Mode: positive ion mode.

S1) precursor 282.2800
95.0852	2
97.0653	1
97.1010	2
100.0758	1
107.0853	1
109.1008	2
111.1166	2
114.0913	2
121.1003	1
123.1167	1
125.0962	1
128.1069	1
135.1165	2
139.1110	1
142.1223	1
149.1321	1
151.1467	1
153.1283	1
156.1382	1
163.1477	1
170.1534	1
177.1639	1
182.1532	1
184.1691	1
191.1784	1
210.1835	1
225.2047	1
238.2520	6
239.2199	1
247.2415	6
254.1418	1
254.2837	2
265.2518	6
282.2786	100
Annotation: Assigned ions: 265.2518 C18H33O+, 254.2837 C17H36N+, 247.2415 C18H31+, 238.2520 C16H32N+, 97.1010 C7H13+, 95.0852 C7H11+. Tentatively the lipid FA 18:1 amide (C18H35NO, [M+H]+). (p = 0.53). Elutes at 1770 s.

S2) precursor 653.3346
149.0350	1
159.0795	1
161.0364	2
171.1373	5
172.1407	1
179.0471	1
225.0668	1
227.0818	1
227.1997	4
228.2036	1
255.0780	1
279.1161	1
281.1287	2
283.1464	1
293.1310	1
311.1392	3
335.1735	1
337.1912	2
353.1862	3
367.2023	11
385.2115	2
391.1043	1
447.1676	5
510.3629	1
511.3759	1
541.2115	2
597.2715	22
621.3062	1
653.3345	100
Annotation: Mass differences fit C4H8 to 597.2715. Candidate ion formulas, none certain: C34H55O8P2+ (93% of fragment height). Elutes at 1727 s.

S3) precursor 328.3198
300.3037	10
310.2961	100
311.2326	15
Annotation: Ion formula C20H42NO2+; adduct and structure open. Much of the strong signal is not assigned to this ion. Elutes at 1796 s.

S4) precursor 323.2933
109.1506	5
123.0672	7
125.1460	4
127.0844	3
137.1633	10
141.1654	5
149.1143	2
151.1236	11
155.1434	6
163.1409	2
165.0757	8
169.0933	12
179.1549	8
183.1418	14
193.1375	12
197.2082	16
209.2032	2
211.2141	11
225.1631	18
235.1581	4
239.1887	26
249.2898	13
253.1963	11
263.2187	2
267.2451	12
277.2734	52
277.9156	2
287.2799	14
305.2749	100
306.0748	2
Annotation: Ion formula C21H39O2+; adduct and structure open. This scan alone may not settle the call. Much of the strong signal is not assigned to this ion. Elutes at 1734 s.

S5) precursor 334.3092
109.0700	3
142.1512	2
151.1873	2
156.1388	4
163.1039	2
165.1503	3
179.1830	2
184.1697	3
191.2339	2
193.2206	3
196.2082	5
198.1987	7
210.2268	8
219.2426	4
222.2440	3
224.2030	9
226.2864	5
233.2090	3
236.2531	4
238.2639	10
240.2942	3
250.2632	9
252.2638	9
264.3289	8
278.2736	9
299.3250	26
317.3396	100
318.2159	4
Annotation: Best ion formula, uncertain: C22H40NO+. Much of the strong signal is not assigned to this ion. Elutes at 1768 s.

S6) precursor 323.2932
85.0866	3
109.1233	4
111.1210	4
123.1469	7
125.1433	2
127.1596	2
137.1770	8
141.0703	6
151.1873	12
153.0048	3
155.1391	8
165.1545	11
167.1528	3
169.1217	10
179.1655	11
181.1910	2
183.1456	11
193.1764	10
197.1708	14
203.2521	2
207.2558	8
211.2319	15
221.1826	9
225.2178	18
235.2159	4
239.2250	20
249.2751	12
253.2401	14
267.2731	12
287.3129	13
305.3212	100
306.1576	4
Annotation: Ion formula C21H39O2+; adduct and structure open. This scan alone may not settle the call. Much of the strong signal is not assigned to this ion. Elutes at 1798 s.

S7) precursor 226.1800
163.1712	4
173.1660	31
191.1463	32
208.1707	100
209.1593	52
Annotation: Mass differences fit H2O to 208.1707. Ion formula C13H24NO2+; adduct and structure open. This scan alone may not settle the call. Elutes at 1779 s.

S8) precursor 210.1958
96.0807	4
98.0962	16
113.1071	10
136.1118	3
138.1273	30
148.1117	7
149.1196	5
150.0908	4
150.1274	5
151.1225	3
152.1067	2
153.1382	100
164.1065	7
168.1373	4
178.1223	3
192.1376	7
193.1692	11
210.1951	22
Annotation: Mass differences fit NH3 to 193.1692. Fragments: 193.1692 C12H21N2+, 153.1382 C9H17N2+, 138.1273 C9H16N+, 98.0962 C6H12N+. Likely formula C12H23N3 ([M+H]+, ion C12H24N3+). (p = 0.85). Elutes at 1730 s.

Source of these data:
Sample origin: Homo sapiens
Acquired on: LTQ Orbitrap Velos
Run details: time: 12 h; method: lipidomics, positive mode, LTQ Orbitrap Velos, HSS T3 column; treatment: mock infection; extract: MPLEx chloroform/methanol, organic phase; material: primary human airway epithelial cells
Dataset: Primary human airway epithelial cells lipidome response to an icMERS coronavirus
